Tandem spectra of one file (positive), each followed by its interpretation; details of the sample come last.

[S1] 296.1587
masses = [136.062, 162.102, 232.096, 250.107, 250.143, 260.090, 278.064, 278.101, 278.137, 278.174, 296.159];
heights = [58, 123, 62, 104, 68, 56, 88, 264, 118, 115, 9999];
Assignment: Ion formula probably C14H22N3O4+. Another ion of the same compound would help confirm this. Eluted at 167 s.

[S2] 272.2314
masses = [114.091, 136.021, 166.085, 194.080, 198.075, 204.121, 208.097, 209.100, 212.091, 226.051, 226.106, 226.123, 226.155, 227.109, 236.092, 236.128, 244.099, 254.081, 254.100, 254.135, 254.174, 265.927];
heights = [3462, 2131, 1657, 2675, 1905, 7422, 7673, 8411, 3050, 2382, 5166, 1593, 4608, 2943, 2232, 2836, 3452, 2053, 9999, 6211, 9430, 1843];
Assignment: Small ions: 114.091 C6H12NO+. Eluted at 125 s.

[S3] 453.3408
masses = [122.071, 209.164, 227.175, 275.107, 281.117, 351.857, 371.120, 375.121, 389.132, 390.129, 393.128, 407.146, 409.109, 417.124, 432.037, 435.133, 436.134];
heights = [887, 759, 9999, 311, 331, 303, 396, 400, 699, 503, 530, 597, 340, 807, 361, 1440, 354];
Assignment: Ion formula probably C24H45N4O4+. This scan alone may not settle the call. Eluted at 120 s.
Annotated peaks: 227.175: C12H23N2O2+ | 209.164: C12H21N2O+ | 122.071: C6H8N3+

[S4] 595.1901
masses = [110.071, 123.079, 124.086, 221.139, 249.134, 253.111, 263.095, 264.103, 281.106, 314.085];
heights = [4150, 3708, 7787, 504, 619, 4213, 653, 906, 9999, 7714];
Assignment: Small ions: 124.086 C6H10N3+, 110.071 C5H8N3+. Commonly read as 110.071 (histidine immonium), though other structures fit. Eluted at 99 s.

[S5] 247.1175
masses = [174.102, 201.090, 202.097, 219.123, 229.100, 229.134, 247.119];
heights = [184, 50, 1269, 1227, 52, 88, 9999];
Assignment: Likely formula C12H14N4O2 ([M+H]+, ion C12H15N4O2+). Eluted at 146 s.
Annotated peaks: 247.119: C12H15N4O2+ precursor | 219.123: C11H15N4O+ (CO lost) | 202.097: C11H12N3O+ (CH3NO lost) | 174.102: C10H12N3+ (C2H3NO2 lost)

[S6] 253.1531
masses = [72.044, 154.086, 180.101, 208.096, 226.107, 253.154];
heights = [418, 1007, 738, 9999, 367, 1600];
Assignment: Likely formula C13H20N2O3 ([M+H]+, ion C13H21N2O3+). Eluted at 164 s.
Ranked candidates for C13H20N2O3 [M+H]+: COc1ccc(OC(=O)N(C)C)c(CN(C)C)c1: 0.06 | COc1ccc(CN(C)C)c(OC(=O)N(C)C)c1: 0.04 | something else: 0.90
Annotated peaks: 253.154: C13H21N2O3+ precursor | 208.096: C11H14NO3+ (C2H7N lost) | 180.101: C10H14NO2+ (C3H7NO lost) | 154.086: C8H12NO2+ (C5H9NO lost) | 72.044: C3H6NO+ (C10H15NO2 lost)

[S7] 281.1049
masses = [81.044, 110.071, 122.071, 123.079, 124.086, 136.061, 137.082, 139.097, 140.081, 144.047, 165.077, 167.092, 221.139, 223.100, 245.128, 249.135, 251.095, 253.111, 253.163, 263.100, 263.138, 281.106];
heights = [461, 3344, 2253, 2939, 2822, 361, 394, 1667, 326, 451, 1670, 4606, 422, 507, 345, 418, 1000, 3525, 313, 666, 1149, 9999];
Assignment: Candidate ion formulas, none certain: C12H17N4O2S+ (83% of fragment height). The first would be C12H16N4O2S as [M+H]+. Assuming C12H17N4O2S+: assigned ions: 253.111 C11H17N4OS+, 251.095 C11H15N4OS+, 223.100 C10H15N4S+, 167.092 C7H11N4O+, 165.077 C7H9N4O+, 144.047 C6H10NOS+, 140.081 C6H10N3O+, 139.097 C6H11N4+, 137.082 C6H9N4+, 124.086 C6H10N3+, 122.071 C6H8N3+, 110.071 C5H8N3+, 81.044 C4H5N2+. Neutral losses: CO to 253.111, CH2O to 251.095. Eluted at 101 s.

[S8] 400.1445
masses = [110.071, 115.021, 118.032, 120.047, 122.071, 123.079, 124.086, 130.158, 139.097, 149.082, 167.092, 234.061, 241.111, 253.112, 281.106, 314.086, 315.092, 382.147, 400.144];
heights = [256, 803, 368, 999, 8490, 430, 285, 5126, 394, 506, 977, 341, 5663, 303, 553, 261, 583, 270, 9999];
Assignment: Small ions: 167.092 C7H11N4O+, 149.082 C7H9N4+, 130.158 C8H20N+, 122.071 C6H8N3+. Eluted at 108 s.

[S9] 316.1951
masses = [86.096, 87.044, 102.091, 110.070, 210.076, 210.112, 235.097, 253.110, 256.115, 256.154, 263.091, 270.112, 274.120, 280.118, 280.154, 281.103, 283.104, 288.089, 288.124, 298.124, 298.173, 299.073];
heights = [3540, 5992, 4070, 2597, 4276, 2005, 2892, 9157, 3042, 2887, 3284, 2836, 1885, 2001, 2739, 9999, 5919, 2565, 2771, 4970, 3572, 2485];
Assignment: Small ions: 110.070 C5H8N3+, 102.091 C5H12NO+, 87.044 C4H7O2+, 86.096 C5H12N+. Commonly read as 110.070 (histidine immonium), 86.096 (leucine or isoleucine immonium), though other structures fit. Eluted at 159 s.

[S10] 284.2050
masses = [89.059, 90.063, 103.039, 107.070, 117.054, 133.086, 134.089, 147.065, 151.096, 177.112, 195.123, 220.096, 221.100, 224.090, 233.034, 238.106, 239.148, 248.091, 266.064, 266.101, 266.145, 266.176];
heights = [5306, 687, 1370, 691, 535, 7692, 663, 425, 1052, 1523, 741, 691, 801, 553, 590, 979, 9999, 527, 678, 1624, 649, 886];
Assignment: [M+NH4]+ of C12H26O6; best candidate, uncertain: 3,6,9,12,15-Pentaoxaheptadecan-1-ol, CCOCCOCCOCCOCCOCCO. Likely class: Organooxygen compounds. Eluted at 126 s.
Ranked candidates for C12H26O6 [M+NH4]+: 3,6,9,12,15-Pentaoxaheptadecan-1-ol, CCOCCOCCOCCOCCOCCO: 0.51 | something else: 0.49
Annotated peaks: 239.148: C10H23O6+ (C2H7N lost) | 195.123: C8H19O5+ (C4H11NO lost) | 151.096: C6H15O4+ (C6H15NO2 lost) | 147.065: C6H11O4+ (C6H19NO2 lost) | 133.086: C6H13O3+ (C6H17NO3 lost) | 117.054: C5H9O3+ (C7H21NO3 lost) | 107.070: C4H11O3+ (C8H19NO3 lost) | 103.039: C4H7O3+ (C8H23NO3 lost) | 89.059: C4H9O2+ (C8H21NO4 lost)

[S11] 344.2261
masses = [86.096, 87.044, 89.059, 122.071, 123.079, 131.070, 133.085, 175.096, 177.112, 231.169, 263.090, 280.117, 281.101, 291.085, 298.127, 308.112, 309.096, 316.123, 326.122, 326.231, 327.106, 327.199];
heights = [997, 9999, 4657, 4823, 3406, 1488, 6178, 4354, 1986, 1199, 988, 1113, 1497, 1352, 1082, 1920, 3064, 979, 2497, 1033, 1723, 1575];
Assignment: [M+NH4]+ of C14H30O8; best candidate, uncertain: heptaethylene glycol, OCCOCCOCCOCCOCCOCCOCCO. Eluted at 154 s.
Ranked candidates for C14H30O8 [M+NH4]+: heptaethylene glycol, OCCOCCOCCOCCOCCOCCOCCO: 0.52 | something else: 0.48
Annotated peaks: 327.199: C14H31O8+ (NH3 lost) | 177.112: C8H17O4+ (C6H17NO4 lost) | 175.096: C8H15O4+ (C6H19NO4 lost) | 133.085: C6H13O3+ | 131.070: C6H11O3+ | 123.079: C8H11O+ | 89.059: C4H9O2+ | 87.044: C4H7O2+

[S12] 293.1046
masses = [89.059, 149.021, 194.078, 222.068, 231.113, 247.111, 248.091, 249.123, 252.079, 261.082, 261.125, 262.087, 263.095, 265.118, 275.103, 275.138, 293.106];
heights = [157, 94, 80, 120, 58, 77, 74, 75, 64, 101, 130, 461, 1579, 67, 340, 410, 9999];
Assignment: Candidate ion formulas, none certain: C13H17N4O2S+ (48% of fragment height). Neutral losses: CH2O to 263.095. Small ions: 89.059 C4H9O2+. Eluted at 106 s.

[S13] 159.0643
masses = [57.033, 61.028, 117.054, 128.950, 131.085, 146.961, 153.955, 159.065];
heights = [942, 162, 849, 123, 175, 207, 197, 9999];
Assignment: Ion formula probably C7H11O4+. Eluted at 118 s.
Ranked candidates: (3-acetyloxy-2-hydroxypropyl) acetate, CC(=O)OCC(O)COC(C)=O as [M+H-H2O]+: 0.26 | Glyceryl diacetate, CC(=O)OCC(CO)OC(C)=O as [M+H-H2O]+: 0.25 | 2-acetyloxyprop-1-enyl acetate, CC(=O)OC=C(C)OC(C)=O as [M+H]+: 0.05 | [(E)-3-acetyloxyprop-2-enyl] acetate, CC(=O)OC=CCOC(C)=O as [M+H]+: 0.03 | something else: 0.41
Annotated peaks: 159.065: C7H11O4+ precursor | 117.054: C5H9O3+ (C2H2O lost) | 61.028: C2H5O2+ (C5H6O2 lost) | 57.033: C3H5O+ (C4H6O3 lost)

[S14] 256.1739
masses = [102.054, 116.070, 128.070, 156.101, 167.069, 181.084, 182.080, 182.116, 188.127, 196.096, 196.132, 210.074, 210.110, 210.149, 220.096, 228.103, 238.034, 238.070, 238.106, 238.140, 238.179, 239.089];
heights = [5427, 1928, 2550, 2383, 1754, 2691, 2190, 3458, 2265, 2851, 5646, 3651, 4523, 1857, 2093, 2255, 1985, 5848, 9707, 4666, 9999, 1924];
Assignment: Unknown. Eluted at 135 s.

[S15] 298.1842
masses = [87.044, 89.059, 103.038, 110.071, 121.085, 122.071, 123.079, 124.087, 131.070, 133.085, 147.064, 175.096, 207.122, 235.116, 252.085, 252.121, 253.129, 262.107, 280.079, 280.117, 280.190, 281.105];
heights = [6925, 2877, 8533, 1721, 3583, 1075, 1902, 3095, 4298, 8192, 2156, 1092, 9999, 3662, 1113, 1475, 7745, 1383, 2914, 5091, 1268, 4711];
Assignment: Likely formula C12H24O7 ([M+NH4]+, ion C12H28NO7+). Eluted at 143 s.
Ranked candidates for C12H24O7 [M+NH4]+: CCOC(=O)COCCOCCOCCOCCO: 0.26 | something else: 0.74
Annotated peaks: 235.116: C10H19O6+ (C2H9NO lost) | 207.122: C9H19O5+ (C3H9NO2 lost) | 147.064: C6H11O4+ (C6H17NO3 lost) | 133.085: C6H13O3+ (C6H15NO4 lost) | 131.070: C6H11O3+ (C6H17NO4 lost) | 122.071: C8H10O+• | 121.085: C5H13O3+ (C7H15NO4 lost) | 103.038: C4H7O3+ (C8H21NO4 lost) | 89.059: C4H9O2+ | 87.044: C4H7O2+

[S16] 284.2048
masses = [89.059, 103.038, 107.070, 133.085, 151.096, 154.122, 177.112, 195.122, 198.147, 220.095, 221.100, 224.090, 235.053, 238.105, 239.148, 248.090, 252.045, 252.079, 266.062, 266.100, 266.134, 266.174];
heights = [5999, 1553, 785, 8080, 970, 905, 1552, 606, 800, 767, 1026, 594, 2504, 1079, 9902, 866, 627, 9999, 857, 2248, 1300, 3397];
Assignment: Likely formula C12H26O6 ([M+NH4]+, ion C12H30NO6+). Eluted at 101 s.
Annotated peaks: 239.148: C10H23O6+ (C2H7N lost) | 198.147: C11H20NO2+ (CH10O4 lost) | 195.122: C8H19O5+ (C4H11NO lost) | 154.122: C9H16NO+ (C3H14O5 lost) | 151.096: C6H15O4+ (C6H15NO2 lost) | 133.085: C6H13O3+ (C6H17NO3 lost) | 107.070: C4H11O3+ (C8H19NO3 lost) | 103.038: C4H7O3+ (C8H23NO3 lost) | 89.059: C4H9O2+ (C8H21NO4 lost)

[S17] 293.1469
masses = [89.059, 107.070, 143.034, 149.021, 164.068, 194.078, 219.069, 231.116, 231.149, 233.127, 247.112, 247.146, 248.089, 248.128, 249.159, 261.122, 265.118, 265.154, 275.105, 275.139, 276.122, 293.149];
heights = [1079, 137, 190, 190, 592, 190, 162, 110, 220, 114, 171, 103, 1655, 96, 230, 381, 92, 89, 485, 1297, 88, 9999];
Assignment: Ion formula probably C15H21N2O4+. Eluted at 152 s.
Annotated peaks: 293.149: C15H21N2O4+ precursor | 276.122: C15H18NO4+ (NH3 lost) | 275.139: C15H19N2O3+ (H2O lost) | 265.154: C14H21N2O3+ (CO lost) | 265.118: C13H17N2O4+ (C2H4 lost) | 261.122: C14H17N2O3+ (CH4O lost) | 249.159: C14H21N2O2+ (CO2 lost) | 248.128: C14H18NO3+ (CH3NO lost) | 233.127: C13H17N2O2+ (C2H4O2 lost) | 231.149: C14H19N2O+ (CH2O3 lost) | 143.034: C6H7O4+ (C9H14N2 lost) | 107.070: C4H11O3+ (C11H10N2O lost)

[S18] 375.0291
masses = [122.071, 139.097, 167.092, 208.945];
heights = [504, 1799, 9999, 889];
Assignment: Candidate ion formulas, none certain: C9H13N4NaO9P+ (86% of fragment height); C16H12ClN4O3S+ (86% of fragment height). The first would be C9H13N4O9P as [M+Na]+. Assuming C9H13N4NaO9P+: assigned ions: 208.945 C2H3NaO8P+, 167.092 C7H11N4O+, 139.097 C6H11N4+, 122.071 C6H8N3+. Eluted at 160 s.

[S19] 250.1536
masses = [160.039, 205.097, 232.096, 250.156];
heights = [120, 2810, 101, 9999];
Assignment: Candidate ion formulas, none certain: C13H20N3O2+ (53% of fragment height). Neutral losses: C2H7N to 205.097. Eluted at 142 s.

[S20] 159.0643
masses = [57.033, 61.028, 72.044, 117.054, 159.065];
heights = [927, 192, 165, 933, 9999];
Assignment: Composition C7H11O4+; not identified further. Eluted at 143 s.
Ranked candidates: Glyceryl diacetate, CC(=O)OCC(CO)OC(C)=O as [M+H-H2O]+: 0.30 | (1-acetyloxycyclopropyl) acetate, CC(=O)OC1(OC(C)=O)CC1 as [M+H]+: 0.04 | something else: 0.66
Annotated peaks: 159.065: C7H11O4+ precursor | 117.054: C5H9O3+ (C2H2O lost) | 61.028: C2H5O2+ (C5H6O2 lost) | 57.033: C3H5O+ (C4H6O3 lost)

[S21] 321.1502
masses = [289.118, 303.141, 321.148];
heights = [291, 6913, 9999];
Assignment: Candidate ion formulas, none certain: C18H25O3S+ (55% of fragment height). Neutral losses: H2O to 303.141. Eluted at 151 s.

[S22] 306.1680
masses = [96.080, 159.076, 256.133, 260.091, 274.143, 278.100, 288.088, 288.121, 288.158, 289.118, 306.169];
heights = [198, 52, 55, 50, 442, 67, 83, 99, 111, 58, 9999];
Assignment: Likely formula C17H23NO4 ([M+H]+, ion C17H24NO4+). Eluted at 95 s.
Ranked candidates for C17H23NO4 [M+H]+: COC1CC=C2CCN3CCCC4(O)COC(=O)C=C4C23C1: 0.18 | something else: 0.82
Annotated peaks: 306.169: C17H24NO4+ precursor | 288.158: C17H22NO3+ (H2O lost) | 274.143: C16H20NO3+ (CH4O lost) | 96.080: C6H10N+

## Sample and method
Source given for the study: environmental samples
Acquired on: LTQ Orbitrap Elite
Study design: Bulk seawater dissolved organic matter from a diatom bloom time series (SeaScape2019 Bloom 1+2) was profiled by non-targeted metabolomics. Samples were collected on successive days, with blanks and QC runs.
Preparation in this study: 1 L bulk water filtered (0.2 um), dissolved organic matter extracted by solid phase extraction on PPL (200 mg); LTQ Orbitrap Elite LC-MS.
This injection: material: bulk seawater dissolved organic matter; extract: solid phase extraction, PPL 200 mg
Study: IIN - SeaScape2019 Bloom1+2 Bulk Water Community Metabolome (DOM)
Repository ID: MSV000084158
